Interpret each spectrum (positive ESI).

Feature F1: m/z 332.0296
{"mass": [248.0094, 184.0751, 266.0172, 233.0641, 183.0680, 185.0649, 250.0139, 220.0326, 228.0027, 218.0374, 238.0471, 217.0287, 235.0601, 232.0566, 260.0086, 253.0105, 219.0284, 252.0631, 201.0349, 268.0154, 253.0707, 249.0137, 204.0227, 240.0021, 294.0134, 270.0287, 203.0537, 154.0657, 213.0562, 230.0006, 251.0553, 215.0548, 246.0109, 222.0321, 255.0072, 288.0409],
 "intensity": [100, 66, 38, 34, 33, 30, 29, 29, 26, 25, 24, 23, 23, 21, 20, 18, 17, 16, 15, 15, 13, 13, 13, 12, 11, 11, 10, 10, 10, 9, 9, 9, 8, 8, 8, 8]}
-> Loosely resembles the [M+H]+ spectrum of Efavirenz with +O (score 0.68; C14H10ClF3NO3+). Mass differences fit HPO3 to 252.0631. Observed at 370 s.

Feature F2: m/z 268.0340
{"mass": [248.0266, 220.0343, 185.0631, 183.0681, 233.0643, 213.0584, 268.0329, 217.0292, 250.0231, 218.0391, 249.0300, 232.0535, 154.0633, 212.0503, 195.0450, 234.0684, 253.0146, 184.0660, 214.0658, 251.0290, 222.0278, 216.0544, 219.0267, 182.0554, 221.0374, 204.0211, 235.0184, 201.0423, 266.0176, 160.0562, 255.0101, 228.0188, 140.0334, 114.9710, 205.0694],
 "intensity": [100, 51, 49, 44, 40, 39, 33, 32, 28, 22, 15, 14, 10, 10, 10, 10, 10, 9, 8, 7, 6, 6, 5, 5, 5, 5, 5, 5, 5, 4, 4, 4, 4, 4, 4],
 "annotation": ["C13H8ClFNO+ loss of HF", "", "C12H8FN+•", "C12H9NO+•", "C13H9F2NO+•", "", "C13H9ClF2NO+ (precursor)", "C12H8ClNO+•", "C13H7ClF2N+ loss of H2O", "", "", "", "", "", "", "", "", "", "C13H9FNO+ loss of ClF", "", "", "", "", "", "", "C11H7ClNO+ loss of C2H2F2", "", "", "", "", "", "", "", "", ""]}
-> Tentative composition C13H9ClF2NO+. Observed at 370 s.

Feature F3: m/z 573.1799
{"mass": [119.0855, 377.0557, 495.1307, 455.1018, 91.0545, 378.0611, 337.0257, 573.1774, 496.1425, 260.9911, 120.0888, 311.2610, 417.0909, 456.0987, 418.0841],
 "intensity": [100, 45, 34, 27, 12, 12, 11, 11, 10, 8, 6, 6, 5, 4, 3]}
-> Mass differences fit C6H6 to 495.1307. By mass alone: 119.0855 C9H11+, 91.0545 C7H7+. Observed at 384 s.

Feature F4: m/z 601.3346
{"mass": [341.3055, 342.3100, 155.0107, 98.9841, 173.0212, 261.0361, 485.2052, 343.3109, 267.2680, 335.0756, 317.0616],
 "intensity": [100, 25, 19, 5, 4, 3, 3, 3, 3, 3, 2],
 "annotation": ["C21H41O3+", "", "C3H8O5P+", "H4O4P+", "", "", "", "", "", "", ""]}
-> Probably LPI 18:0, C27H53O12P, as [M+H]+. Observed at 450 s.

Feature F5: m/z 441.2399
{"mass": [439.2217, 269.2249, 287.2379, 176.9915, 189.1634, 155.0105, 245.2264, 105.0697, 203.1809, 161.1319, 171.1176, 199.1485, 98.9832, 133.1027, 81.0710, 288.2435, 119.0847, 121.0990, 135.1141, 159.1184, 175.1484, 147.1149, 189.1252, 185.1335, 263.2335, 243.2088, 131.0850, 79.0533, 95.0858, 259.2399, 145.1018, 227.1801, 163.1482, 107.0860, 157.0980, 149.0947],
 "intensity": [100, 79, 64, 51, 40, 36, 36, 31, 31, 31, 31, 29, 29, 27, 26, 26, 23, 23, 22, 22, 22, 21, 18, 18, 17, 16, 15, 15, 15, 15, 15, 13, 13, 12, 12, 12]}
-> By mass alone: 163.1482 C12H19+, 161.1319 C12H17+, 145.1018 C11H13+, 131.0850 C10H11+, 107.0860 C8H11+, 105.0697 C8H9+, 95.0858 C7H11+. Observed at 452 s.

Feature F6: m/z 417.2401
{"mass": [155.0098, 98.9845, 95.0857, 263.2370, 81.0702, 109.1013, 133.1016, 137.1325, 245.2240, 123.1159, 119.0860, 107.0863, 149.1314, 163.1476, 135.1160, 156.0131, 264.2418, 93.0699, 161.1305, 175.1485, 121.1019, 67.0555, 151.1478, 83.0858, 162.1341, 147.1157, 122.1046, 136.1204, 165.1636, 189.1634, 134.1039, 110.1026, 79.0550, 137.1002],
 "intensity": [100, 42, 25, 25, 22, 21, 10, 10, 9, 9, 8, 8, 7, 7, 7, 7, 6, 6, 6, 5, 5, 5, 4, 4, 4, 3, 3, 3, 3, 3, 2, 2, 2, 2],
 "annotation": ["C3H8O5P+", "H4O4P+", "C7H11+", "C18H31O+", "C6H9+", "C8H13+", "C10H13+", "C10H17+", "", "C9H15+", "C9H11+", "C8H11+", "", "C12H19+", "C10H15+", "", "", "C7H9+", "", "C13H19+", "C9H13+", "", "C11H19+", "", "", "", "", "", "", "", "", "", "", ""]}
-> Tentative composition C21H38O6P+. Observed at 453 s.
Ranked candidates for C21H37O6P [M+H]+: CPA(18:2(9Z,12Z)/0:0), CCCCCC=CCC=CCCCCCCCC(=O)OCC1COP(=O)(O)O1 (0.43); none of these (0.57)

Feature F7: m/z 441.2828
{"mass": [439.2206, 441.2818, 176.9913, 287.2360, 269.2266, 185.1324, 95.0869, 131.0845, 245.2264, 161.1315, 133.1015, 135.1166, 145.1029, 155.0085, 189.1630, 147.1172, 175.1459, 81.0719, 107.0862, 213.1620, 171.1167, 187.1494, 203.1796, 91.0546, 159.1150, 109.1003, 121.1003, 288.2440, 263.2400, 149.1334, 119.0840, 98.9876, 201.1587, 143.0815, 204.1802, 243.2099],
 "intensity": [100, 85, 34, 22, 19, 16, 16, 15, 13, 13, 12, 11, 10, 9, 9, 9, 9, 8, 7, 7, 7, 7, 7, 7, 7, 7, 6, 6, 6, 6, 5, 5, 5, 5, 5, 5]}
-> By mass alone: 171.1167 C13H15+, 147.1172 C11H15+, 143.0815 C6H11N2O2+, 135.1166 C10H15+, 133.1015 C10H13+, 107.0862 C8H11+, 91.0546 C7H7+. Observed at 453 s.

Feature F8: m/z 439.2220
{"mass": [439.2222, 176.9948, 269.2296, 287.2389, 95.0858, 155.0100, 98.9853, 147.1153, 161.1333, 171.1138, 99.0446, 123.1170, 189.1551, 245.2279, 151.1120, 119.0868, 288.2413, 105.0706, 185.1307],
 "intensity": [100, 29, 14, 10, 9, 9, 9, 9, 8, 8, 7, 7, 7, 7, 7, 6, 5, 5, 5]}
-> By mass alone: 151.1120 C10H15O+, 123.1170 C9H15+, 99.0446 C5H7O2+, 95.0858 C7H11+. Observed at 455 s.

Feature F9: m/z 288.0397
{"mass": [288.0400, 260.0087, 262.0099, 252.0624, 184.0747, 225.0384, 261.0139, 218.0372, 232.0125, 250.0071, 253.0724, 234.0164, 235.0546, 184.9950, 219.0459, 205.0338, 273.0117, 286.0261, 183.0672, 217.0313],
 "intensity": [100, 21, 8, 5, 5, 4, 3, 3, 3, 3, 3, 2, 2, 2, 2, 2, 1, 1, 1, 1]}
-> Mass differences fit C2H4 to 260.0087, HCl to 252.0624. Observed at 463 s.

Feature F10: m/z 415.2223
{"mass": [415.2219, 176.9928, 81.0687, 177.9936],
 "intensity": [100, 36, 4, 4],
 "annotation": ["C19H37NaO6P+ (precursor)", "C3H7NaO5P+", "", ""]}
-> Tentative composition C19H37NaO6P+. Class: Glycerophospholipids. Observed at 473 s.
Ranked candidates for C19H37O6P [M+Na]+: CPA(16:0/0:0), CCCCCCCCCCCCCCCC(=O)OCC1COP(=O)(O)O1 (0.42); O=P(O)(O)OCC1COC2(CCCCCCCCCCCCCCC2)O1 (0.04); none of these (0.54)

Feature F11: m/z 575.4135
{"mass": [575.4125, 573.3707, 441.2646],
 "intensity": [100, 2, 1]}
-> Tentative composition C29H60NaO9+. This ion alone may not settle the call. Observed at 483 s.

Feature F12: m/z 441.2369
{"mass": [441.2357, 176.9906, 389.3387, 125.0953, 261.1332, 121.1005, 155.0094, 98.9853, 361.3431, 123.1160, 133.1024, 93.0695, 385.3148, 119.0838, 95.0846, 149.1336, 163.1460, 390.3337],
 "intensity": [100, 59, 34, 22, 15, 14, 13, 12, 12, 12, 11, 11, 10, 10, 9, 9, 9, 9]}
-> Tentative composition C21H39NaO6P+. This ion alone may not settle the call. Observed at 489 s.

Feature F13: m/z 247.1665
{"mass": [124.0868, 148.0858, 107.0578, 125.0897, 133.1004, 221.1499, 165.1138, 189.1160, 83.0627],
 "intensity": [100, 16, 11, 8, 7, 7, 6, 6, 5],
 "annotation": ["C6H10N3+", "", "", "", "", "C10H17N6+ loss of C2H2", "C8H13N4+ loss of C4H6N2", "", ""]}
-> Tentative composition C12H19N6+. Observed at 513 s.

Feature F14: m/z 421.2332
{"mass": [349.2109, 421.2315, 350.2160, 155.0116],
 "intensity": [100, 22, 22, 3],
 "annotation": ["C15H35NaO5P+ loss of C3H4O2", "C18H39NaO7P+ (precursor)", "", ""]}
-> Ion C18H39NaO7P+, likely [M+Na]+ of C18H39O7P; structure open. Observed at 521 s.
Ranked candidates for C18H39O7P [M+Na]+: Tri(butoxyethyl)phosphate, CCCCOCCOP(=O)(OCCOCCCC)OCCOCCCC (0.18); 2-[2-(2-dodecoxyethoxy)ethoxy]ethyl dihydrogen phosphate, CCCCCCCCCCCCOCCOCCOCCOP(=O)(O)O (0.03); none of these (0.79)

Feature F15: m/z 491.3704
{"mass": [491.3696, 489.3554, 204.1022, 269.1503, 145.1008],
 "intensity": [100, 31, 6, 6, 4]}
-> Tentative composition C28H52NaO5+. This ion alone may not settle the call. Observed at 533 s.

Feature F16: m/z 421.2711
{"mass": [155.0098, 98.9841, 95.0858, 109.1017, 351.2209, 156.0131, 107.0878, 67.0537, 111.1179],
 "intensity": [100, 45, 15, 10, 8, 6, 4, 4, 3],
 "annotation": ["C3H8O5P+", "H4O4P+", "C7H11+", "C8H13+", "", "", "", "", ""]}
-> Ion C21H42O6P+, likely [M+H]+ of C21H41O6P; structure open. Observed at 538 s.

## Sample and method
Species: Homo sapiens
Mass spectrometer: maXis
This injection: material: blood plasma; mdd onset: Before HIV; clinical group: HIV+, Lifetime MDD
Data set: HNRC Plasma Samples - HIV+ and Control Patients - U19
